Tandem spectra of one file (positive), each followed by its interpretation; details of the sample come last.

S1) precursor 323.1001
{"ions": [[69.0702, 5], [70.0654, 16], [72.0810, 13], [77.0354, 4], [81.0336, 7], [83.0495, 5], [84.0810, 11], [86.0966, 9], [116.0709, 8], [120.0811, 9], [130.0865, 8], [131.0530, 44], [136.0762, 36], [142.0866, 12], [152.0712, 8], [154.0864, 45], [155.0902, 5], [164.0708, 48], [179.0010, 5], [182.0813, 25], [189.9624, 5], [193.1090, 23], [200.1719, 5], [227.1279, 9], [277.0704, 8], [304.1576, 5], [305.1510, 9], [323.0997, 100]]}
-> Likely formula C16H16N2O4 ([M+Na]+, ion C16H16N2NaO4+). Another ion of the same compound would help confirm this. (p = 0.78). RT 137 s.
Assigned peaks: 323.0997 = C16H16N2NaO4+ (precursor) | 277.0704 = C15H12NNaO3+• | 182.0813 = C9H12NO3+ | 164.0708 = C9H10NO2+ | 154.0864 = C8H12NO2+ | 152.0712 = C8H10NO2+ | 142.0866 = C7H12NO2+ | 136.0762 = C8H10NO+ | 130.0865 = C6H12NO2+ | 120.0811 = C8H10N+ | 116.0709 = C5H10NO2+ | 84.0810 = C5H10N+ | 83.0495 = C5H7O+ | 81.0336 = C5H5O+ | 72.0810 = C4H10N+ | 70.0654 = C4H8N+ | 69.0702 = C5H9+

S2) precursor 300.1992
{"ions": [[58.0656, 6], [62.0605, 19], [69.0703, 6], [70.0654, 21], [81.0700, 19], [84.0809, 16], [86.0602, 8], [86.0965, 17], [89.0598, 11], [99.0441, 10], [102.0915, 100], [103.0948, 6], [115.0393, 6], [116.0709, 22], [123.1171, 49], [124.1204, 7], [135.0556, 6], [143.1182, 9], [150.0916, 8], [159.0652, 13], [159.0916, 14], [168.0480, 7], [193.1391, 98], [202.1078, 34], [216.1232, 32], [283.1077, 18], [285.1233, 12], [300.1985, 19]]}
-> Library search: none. Formula: undetermined. Low-mass fragments fit 143.1182 C7H15N2O+, 123.1171 C9H15+, 116.0709 C5H10NO2+, 102.0915 C5H12NO+, 99.0441 C5H7O2+, 89.0598 C4H9O2+, 86.0965 C5H12N+, 86.0602 C4H8NO+, 84.0809 C5H10N+, 81.0700 C6H9+, 70.0654 C4H8N+, 69.0703 C5H9+, 62.0605 C2H8NO+, 58.0656 C3H8N+. Possible markers: 86.0965 (leucine or isoleucine immonium), 84.0809 (lysine or pipecolate immonium), 70.0654 (proline immonium). RT 148 s.

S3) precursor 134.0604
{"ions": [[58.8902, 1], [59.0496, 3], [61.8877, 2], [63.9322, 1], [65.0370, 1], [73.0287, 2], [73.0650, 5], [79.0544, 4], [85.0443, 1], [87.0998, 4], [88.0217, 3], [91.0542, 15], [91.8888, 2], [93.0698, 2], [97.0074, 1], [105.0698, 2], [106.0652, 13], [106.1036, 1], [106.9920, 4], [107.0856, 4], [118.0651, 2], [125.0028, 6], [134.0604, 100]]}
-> Likely formula C8H7NO ([M+H]+, ion C8H8NO+). RT 150 s.

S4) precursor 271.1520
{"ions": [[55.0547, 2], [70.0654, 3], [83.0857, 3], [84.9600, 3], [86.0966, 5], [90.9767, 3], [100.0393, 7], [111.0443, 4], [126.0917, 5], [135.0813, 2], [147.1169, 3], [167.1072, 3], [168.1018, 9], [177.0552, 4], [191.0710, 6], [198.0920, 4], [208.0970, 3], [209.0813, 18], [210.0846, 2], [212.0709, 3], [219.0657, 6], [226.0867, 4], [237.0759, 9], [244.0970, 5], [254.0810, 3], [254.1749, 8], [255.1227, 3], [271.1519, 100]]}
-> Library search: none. Formula: undetermined. Low-mass fragments fit 147.1169 C11H15+, 126.0917 C7H12NO+, 86.0966 C5H12N+, 83.0857 C6H11+, 70.0654 C4H8N+, 55.0547 C4H7+. Possible markers: 86.0966 (leucine or isoleucine immonium), 70.0654 (proline immonium). RT 159 s.

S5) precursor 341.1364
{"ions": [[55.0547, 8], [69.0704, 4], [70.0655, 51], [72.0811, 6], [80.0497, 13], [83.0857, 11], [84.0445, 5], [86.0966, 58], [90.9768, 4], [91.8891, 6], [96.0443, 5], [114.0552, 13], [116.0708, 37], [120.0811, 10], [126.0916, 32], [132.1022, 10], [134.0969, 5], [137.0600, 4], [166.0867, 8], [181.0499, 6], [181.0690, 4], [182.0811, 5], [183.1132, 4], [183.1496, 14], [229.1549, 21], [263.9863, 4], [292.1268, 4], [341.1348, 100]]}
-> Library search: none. Formula: undetermined. Low-mass fragments fit 166.0867 C9H12NO2+, 137.0600 C8H9O2+, 134.0969 C9H12N+, 132.1022 C6H14NO2+, 126.0916 C7H12NO+, 120.0811 C8H10N+, 116.0708 C5H10NO2+, 114.0552 C5H8NO2+, 96.0443 C5H6NO+, 86.0966 C5H12N+, 84.0445 C4H6NO+, 83.0857 C6H11+, 80.0497 C5H6N+, 72.0811 C4H10N+, 70.0655 C4H8N+, 69.0704 C5H9+, 55.0547 C4H7+. Possible markers: 120.0811 (phenylalanine immonium), 86.0966 (leucine or isoleucine immonium), 70.0655 (proline immonium). RT 162 s.

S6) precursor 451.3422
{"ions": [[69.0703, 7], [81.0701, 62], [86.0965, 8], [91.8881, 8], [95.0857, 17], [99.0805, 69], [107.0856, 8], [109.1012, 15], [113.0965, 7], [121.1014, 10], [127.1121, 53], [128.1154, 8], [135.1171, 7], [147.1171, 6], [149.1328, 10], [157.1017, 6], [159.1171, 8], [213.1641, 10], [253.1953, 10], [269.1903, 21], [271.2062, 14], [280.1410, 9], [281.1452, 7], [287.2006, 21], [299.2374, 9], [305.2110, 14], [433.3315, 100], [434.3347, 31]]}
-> Likely formula C27H46O5 ([M+H]+, ion C27H47O5+). Likely class: Steroids and steroid derivatives. (p = 0.85). RT 183 s.
Assigned peaks: 433.3315 = C27H45O4+ loss of H2O | 305.2110 = C19H29O3+ | 213.1641 = C16H21+ | 159.1171 = C12H15+ | 157.1017 = C12H13+ | 149.1328 = C11H17+ | 147.1171 = C11H15+ | 135.1171 = C10H15+ | 127.1121 = C8H15O+ | 121.1014 = C9H13+ | 113.0965 = C7H13O+ | 109.1012 = C8H13+ | 107.0856 = C8H11+ | 99.0805 = C6H11O+ | 95.0857 = C7H11+ | 81.0701 = C6H9+ | 69.0703 = C5H9+

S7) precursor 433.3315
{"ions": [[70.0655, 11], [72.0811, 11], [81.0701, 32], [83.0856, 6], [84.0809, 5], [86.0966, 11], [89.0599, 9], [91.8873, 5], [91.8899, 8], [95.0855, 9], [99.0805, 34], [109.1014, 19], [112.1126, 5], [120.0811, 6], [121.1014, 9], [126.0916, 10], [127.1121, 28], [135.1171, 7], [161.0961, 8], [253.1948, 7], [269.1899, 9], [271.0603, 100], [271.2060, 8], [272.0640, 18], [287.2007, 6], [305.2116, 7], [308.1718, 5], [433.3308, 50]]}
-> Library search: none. Formula: undetermined. Low-mass fragments fit 135.1171 C10H15+, 127.1121 C8H15O+, 126.0916 C7H12NO+, 121.1014 C9H13+, 120.0811 C8H10N+, 109.1014 C8H13+, 99.0805 C6H11O+, 95.0855 C7H11+, 89.0599 C4H9O2+, 86.0966 C5H12N+, 84.0809 C5H10N+, 83.0856 C6H11+, 81.0701 C6H9+, 72.0811 C4H10N+, 70.0655 C4H8N+. RT 184 s.

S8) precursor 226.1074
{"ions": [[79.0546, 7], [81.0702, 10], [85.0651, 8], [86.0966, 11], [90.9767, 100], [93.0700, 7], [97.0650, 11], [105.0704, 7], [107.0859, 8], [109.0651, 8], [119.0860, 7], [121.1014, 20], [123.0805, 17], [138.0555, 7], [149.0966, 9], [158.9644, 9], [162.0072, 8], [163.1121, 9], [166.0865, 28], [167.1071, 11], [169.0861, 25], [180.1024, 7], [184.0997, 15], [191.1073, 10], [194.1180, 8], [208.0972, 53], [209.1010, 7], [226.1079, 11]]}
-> Likely formula C11H15NO4 ([M+H]+, ion C11H16NO4+). (p = 0.97). RT 187 s.
Assigned peaks: 226.1079 = C11H16NO4+ (precursor) | 208.0972 = C11H14NO3+ loss of H2O | 180.1024 = C10H14NO2+ loss of CH2O2 | 169.0861 = C9H13O3+ loss of C2H3NO | 167.1071 = C10H15O2+ loss of CHNO2 | 166.0865 = C9H12NO2+ loss of C2H4O2 | 149.0966 = C10H13O+ loss of CH3NO3 | 138.0555 = C7H8NO2+ loss of C4H8O2 | 123.0805 = C8H11O+ | 121.1014 = C9H13+ | 119.0860 = C9H11+ | 109.0651 = C7H9O+ | 107.0859 = C8H11+ | 105.0704 = C8H9+ | 97.0650 = C6H9O+ | 93.0700 = C7H9+ | 86.0966 = C5H12N+ | 85.0651 = C5H9O+ | 81.0702 = C6H9+ | 79.0546 = C6H7+

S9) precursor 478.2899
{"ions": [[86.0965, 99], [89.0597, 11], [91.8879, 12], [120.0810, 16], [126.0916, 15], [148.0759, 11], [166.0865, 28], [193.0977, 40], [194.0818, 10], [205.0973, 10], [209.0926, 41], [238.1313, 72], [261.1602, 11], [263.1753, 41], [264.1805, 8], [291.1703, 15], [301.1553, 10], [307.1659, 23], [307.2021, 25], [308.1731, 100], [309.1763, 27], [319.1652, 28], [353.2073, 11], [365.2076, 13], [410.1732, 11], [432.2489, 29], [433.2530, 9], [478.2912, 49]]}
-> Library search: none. Formula: undetermined. Losses from the precursor: C2H6O to 432.2489. Low-mass fragments fit 166.0865 C9H12NO2+, 126.0916 C7H12NO+, 120.0810 C8H10N+, 89.0597 C4H9O2+, 86.0965 C5H12N+. Possible markers: 120.0810 (phenylalanine immonium), 86.0965 (leucine or isoleucine immonium). RT 204 s.

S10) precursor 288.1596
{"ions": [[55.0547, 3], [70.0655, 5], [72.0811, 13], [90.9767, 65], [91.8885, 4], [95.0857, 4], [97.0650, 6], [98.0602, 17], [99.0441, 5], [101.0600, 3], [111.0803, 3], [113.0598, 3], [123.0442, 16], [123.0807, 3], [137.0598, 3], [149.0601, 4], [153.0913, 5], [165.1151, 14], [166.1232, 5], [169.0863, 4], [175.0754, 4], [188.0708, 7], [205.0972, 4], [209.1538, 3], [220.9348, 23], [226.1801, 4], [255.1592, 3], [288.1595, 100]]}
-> Likely formula C17H21NO3 ([M+H]+, ion C17H22NO3+). RT 222 s.

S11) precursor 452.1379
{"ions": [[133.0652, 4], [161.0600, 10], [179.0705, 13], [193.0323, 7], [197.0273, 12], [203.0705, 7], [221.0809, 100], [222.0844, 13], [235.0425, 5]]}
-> Best ion formula, uncertain: C21H26NO8S+. (p = 0.59). RT 223 s.
Assigned peaks: 235.0425 = C12H11O3S+ | 221.0809 = C12H13O4+ | 203.0705 = C12H11O3+ | 197.0273 = C9H9O3S+ | 193.0323 = C10H9O2S+ | 179.0705 = C10H11O3+ | 161.0600 = C10H9O2+ | 133.0652 = C9H9O+

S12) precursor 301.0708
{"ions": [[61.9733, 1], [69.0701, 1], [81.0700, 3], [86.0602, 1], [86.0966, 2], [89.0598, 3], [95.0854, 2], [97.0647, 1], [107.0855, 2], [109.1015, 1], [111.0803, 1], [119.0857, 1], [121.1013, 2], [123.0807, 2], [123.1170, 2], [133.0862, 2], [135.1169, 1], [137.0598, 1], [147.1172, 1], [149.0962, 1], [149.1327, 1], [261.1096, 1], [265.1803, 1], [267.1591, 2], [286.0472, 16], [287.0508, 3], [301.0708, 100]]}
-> The ion is C16H13O6+. RT 230 s.

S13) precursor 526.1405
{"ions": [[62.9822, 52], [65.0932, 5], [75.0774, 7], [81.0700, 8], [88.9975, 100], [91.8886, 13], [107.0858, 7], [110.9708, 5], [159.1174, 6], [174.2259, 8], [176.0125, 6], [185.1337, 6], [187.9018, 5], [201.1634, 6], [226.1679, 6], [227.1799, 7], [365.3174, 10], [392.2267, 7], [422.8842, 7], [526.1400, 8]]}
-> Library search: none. Formula: undetermined. Low-mass fragments fit 159.1174 C12H15+, 107.0858 C8H11+, 81.0700 C6H9+. RT 250 s.

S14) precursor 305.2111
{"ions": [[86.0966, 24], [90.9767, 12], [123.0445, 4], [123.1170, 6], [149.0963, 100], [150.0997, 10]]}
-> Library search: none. Formula: undetermined. Low-mass fragments fit 149.0963 C10H13O+, 123.1170 C9H15+, 86.0966 C5H12N+. Possible markers: 86.0966 (leucine or isoleucine immonium). RT 253 s.

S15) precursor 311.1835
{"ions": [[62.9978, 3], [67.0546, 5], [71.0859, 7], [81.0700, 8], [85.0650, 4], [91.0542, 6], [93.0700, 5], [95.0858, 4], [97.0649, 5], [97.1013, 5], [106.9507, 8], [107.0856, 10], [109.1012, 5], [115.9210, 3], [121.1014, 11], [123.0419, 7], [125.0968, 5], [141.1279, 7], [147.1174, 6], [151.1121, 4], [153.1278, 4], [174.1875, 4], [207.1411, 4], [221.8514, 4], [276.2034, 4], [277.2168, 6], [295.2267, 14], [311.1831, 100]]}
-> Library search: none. Formula: undetermined. Low-mass fragments fit 153.1278 C10H17O+, 147.1174 C11H15+, 141.1279 C9H17O+, 125.0968 C8H13O+, 121.1014 C9H13+, 109.1012 C8H13+, 107.0856 C8H11+, 97.1013 C7H13+, 97.0649 C6H9O+, 95.0858 C7H11+, 93.0700 C7H9+, 91.0542 C7H7+, 85.0650 C5H9O+, 81.0700 C6H9+, 71.0859 C5H11+, 67.0546 C5H7+. Possible markers: 91.0542 (benzyl or tropylium). RT 257 s.

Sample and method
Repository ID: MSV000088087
